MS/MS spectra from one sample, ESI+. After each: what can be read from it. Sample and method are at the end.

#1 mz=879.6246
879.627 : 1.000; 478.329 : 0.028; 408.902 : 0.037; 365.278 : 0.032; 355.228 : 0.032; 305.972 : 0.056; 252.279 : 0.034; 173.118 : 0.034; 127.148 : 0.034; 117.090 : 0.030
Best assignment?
Tentative composition C46H88NO14+. The selected precursor is its M+1 isotope peak. Eluted at 12.1 min.

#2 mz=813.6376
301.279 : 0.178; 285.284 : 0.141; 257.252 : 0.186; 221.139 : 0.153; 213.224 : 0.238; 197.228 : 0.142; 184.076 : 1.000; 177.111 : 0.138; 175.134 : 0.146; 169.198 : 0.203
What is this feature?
Not annotated. Eluted at 12.2 min.

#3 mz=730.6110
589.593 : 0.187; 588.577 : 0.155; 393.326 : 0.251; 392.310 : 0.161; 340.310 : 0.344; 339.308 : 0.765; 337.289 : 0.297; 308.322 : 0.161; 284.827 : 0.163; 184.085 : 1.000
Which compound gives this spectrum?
Neutral losses: C2H8NO4P to 589.593. Eluted at 13.4 min.

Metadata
Organism: Homo sapiens
Acquired on: maXis
Study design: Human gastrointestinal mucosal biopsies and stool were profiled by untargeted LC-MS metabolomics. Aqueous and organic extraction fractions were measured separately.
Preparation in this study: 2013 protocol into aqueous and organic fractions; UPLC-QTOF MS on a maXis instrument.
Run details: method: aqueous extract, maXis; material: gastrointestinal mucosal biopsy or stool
Dataset: Human dataset
